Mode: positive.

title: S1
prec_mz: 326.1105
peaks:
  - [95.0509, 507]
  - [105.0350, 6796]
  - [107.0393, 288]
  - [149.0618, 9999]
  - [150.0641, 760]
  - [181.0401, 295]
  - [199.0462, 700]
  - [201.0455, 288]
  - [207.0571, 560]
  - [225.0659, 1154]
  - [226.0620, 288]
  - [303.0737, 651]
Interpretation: Low-mass fragments fit 95.0509 C6H7O+. Tentative formulas, best first: C15H15F3N3O2+, score 0.46. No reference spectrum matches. Observed at 6.1 min.

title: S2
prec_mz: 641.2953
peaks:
  - [125.1011, 549]
  - [131.0865, 351, "C10H11+"]
  - [165.0924, 438, "C10H13O2+"]
  - [227.1309, 4880, "C12H19O4+"]
  - [228.1364, 1131]
  - [245.0748, 956, "C16H14K+"]
  - [247.0892, 448, "C16H16K+"]
  - [263.0833, 3745]
  - [267.0797, 369]
  - [301.0981, 1140, "C19H18KO+"]
  - [319.1149, 402]
  - [331.1986, 563]
  - [337.1121, 499, "C13H21O10+"]
  - [397.1617, 388, "C18H30KO7+"]
  - [415.1702, 1847, "C18H32KO8+"]
  - [453.1861, 7489, "C21H34KO8+"]
  - [454.1912, 2373]
  - [455.1903, 609]
  - [455.2361, 448, "C22H40KO7+"]
  - [471.1953, 3808, "C21H36KO9+"]
  - [472.2018, 1214]
  - [639.3499, 1293]
  - [641.2955, 9999, "C30H50KO12+ (precursor)"]
Interpretation: Ion formula probably C30H50KO12+. Another ion of the same compound would help confirm this. Estimated probability 0.55. Observed at 5.8 min.

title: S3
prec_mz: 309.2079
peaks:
  - [95.0876, 663, "C7H11+"]
  - [105.0354, 1169, "C7H5O+"]
  - [123.0437, 1722, "C7H7O2+"]
  - [193.1241, 9999, "C12H17O2+"]
  - [293.2097, 718]
Interpretation: C18H29O4+; most likely C18H28O4 as [M+H]+. No structure assigned. A better scan would help confirm this. Estimated probability 0.71. Observed at 6.4 min.

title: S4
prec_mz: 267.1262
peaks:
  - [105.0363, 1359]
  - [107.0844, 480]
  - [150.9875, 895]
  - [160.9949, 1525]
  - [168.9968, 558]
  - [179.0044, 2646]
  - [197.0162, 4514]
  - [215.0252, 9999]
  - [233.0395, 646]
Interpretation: Ion formula probably C14H19O5+. A better scan would help confirm this. Much of the strong signal is not assigned to this ion. Observed at 6.0 min.

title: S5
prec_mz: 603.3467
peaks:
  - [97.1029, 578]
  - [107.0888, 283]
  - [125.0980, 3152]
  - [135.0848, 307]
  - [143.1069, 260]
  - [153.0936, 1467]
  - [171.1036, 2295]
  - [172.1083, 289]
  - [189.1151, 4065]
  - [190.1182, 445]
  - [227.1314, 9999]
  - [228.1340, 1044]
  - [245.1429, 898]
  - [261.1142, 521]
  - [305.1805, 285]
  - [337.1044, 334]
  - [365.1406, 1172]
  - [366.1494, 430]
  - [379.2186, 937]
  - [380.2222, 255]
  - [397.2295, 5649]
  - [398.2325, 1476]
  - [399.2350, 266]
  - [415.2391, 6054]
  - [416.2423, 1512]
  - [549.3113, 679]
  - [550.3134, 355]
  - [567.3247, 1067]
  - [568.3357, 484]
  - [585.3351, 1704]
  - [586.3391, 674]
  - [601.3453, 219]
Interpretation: Ion formula probably C30H51O12+. Much of the strong signal is not assigned to this ion. Observed at 5.8 min.

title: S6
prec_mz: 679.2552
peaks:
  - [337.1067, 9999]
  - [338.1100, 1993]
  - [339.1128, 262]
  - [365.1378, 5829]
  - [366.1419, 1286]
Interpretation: C38H40NaO10+; most likely C19H20O5 as [2M+Na]+. No structure assigned. Another ion of the same compound would help confirm this. Estimated probability 0.72. Observed at 6.6 min.

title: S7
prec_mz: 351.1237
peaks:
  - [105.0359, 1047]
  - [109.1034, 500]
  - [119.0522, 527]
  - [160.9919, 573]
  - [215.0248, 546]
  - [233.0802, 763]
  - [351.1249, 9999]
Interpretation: Composition C21H19O5+; not identified further. A better scan would help confirm this. Observed at 6.3 min.

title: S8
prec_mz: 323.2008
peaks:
  - [98.9856, 1074, "H4O4P+"]
  - [105.0349, 358]
  - [109.0074, 799]
  - [137.0006, 9999, "C3H6O4P+"]
  - [138.0065, 424]
  - [138.9796, 1033, "C2H4O5P+"]
  - [155.0121, 1009]
  - [156.9911, 2873]
  - [167.0864, 436]
  - [179.0840, 358]
  - [197.0111, 420]
  - [211.0736, 613, "C7H16O5P+"]
  - [215.0255, 609]
  - [321.2079, 453]
Interpretation: C15H32O5P+; most likely C15H31O5P as [M+H]+. No structure assigned. Estimated probability 0.70. Observed at 6.5 min.
Structure candidates for C15H31O5P [M+H]+, most likely first: butyl 3-dibutoxyphosphorylpropanoate, CCCCOC(=O)CCP(=O)(OCCCC)OCCCC (0.35); butyl 2-dibutoxyphosphorylpropanoate, CCCCOC(=O)C(C)P(=O)(OCCCC)OCCCC (0.07); not listed (0.58)

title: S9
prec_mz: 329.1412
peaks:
  - [91.0549, 217]
  - [105.0350, 2325, "C7H5O+"]
  - [119.0503, 3549, "C8H7O+"]
  - [120.0573, 380]
  - [149.0614, 9999, "C9H9O2+"]
  - [150.0637, 365]
  - [163.0763, 3928, "C10H11O2+"]
  - [164.0799, 318]
Interpretation: Tentatively 2-(2-benzoyloxyethoxy)ethyl 4-methylbenzoate, Cc1ccc(C(=O)OCCOCCOC(=O)c2ccccc2)cc1 (C19H20O5, [M+H]+). Estimated probability 0.62. Observed at 6.4 min.
Structure candidates for C19H20O5 [M+H]+, most likely first: 2-(2-benzoyloxyethoxy)ethyl 4-methylbenzoate, Cc1ccc(C(=O)OCCOCCOC(=O)c2ccccc2)cc1 (0.62); not listed (0.38)

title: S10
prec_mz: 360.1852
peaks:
  - [105.0352, 3540, "C7H5O+"]
  - [121.0284, 1976, "C7H5O2+"]
  - [122.0332, 722]
  - [149.0610, 9999, "C9H9O2+"]
  - [150.0628, 1590]
  - [163.0800, 1553]
  - [179.0721, 1764, "C10H11O3+"]
  - [180.0866, 461, "C6H14NO5+"]
  - [201.1485, 592, "C11H21O3+"]
  - [217.1458, 494, "C11H21O4+"]
Interpretation: Ion formula probably C20H26NO5+. Estimated probability 0.53. Observed at 6.0 min.

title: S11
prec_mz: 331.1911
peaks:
  - [105.0347, 2854, "C7H5O+"]
  - [106.0382, 244]
  - [119.0499, 873, "C8H7O+"]
  - [120.0549, 230]
  - [149.0614, 9999, "C9H9O2+"]
  - [150.0621, 713]
  - [163.0769, 2070, "C10H11O2+"]
  - [197.0195, 300]
  - [215.0268, 220]
Interpretation: Tentatively 2-(2-heptoxyethoxy)ethyl benzoate, CCCCCCCOCCOCCOC(=O)c1ccccc1 (C18H28O4, [M+Na]+). Estimated probability 0.58. Observed at 6.4 min.
Structure candidates for C18H28O4 [M+Na]+, most likely first: 2-(2-heptoxyethoxy)ethyl benzoate, CCCCCCCOCCOCCOC(=O)c1ccccc1 (0.58); not listed (0.42)

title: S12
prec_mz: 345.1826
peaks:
  - [105.0079, 526]
  - [105.0350, 8280, "C7H5O+"]
  - [106.0381, 681]
  - [119.0488, 1066]
  - [149.0614, 937, "C9H9O2+"]
  - [154.9341, 546]
  - [163.0770, 9999, "C10H11O2+"]
  - [164.0791, 1092]
  - [215.0458, 762, "C7H13NaO4P+"]
  - [233.0576, 1659, "C7H15NaO5P+"]
  - [289.1221, 2300]
  - [345.1826, 5268, "C15H31NaO5P+ (precursor)"]
Interpretation: C15H31NaO5P+; most likely C15H31O5P as [M+Na]+. No structure assigned. A better scan would help confirm this. Estimated probability 0.72. Observed at 6.5 min.
Structure candidates for C15H31O5P [M+Na]+, most likely first: butyl 3-dibutoxyphosphorylpropanoate, CCCCOC(=O)CCP(=O)(OCCCC)OCCCC (0.33); butyl 2-dibutoxyphosphorylpropanoate, CCCCOC(=O)C(C)P(=O)(OCCCC)OCCCC (0.05); not listed (0.62)

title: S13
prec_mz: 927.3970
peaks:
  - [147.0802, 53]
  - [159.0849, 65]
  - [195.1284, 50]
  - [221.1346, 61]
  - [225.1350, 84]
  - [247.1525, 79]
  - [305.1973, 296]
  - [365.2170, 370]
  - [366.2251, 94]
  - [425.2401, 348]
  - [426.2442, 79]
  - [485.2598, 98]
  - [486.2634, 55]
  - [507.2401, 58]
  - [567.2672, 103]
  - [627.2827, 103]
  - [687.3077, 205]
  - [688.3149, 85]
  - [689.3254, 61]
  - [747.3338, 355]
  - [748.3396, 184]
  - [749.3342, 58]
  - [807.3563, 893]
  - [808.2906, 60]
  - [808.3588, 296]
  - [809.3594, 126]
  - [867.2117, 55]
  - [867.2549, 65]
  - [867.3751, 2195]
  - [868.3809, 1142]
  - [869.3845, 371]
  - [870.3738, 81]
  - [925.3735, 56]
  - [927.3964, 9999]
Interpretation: Precursor loses C2H4O2 to 867.3751, C6H12O6 to 747.3338. No formula scored well. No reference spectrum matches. Observed at 5.9 min.

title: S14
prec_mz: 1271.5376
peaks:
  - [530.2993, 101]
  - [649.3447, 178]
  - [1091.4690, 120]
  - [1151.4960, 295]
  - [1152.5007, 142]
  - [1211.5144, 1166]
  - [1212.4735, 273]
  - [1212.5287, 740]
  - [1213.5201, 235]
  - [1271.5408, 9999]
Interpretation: Precursor loses C3H9N to 1212.4735, C2H4O2 to 1211.5144, C6H12O6 to 1091.4690. No formula scored well. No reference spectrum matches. Observed at 6.4 min.

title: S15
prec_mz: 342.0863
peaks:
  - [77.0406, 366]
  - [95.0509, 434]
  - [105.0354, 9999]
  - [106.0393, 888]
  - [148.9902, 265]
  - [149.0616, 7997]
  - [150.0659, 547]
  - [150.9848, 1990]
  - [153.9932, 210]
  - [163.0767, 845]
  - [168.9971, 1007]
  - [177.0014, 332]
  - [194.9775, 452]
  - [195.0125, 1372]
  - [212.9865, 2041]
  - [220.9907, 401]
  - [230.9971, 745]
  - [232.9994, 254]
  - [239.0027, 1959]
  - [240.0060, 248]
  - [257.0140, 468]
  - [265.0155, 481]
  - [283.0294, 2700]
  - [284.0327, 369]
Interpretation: Tentative formulas, best first: C10H21N3O6PS+, score 0.27; C11H21ClN3O5S+, score 0.24. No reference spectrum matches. Observed at 6.0 min.

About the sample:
Source: Homo sapiens
Mass spectrometer: maXis
Preparation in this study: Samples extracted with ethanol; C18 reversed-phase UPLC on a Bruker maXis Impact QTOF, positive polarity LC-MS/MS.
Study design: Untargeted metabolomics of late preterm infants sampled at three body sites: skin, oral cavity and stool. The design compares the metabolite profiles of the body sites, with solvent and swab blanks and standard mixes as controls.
Method: C18 RP-UPLC maXis Impact positive mode
Material: skin swab
Clinical group: healthy late preterm infant
Tags: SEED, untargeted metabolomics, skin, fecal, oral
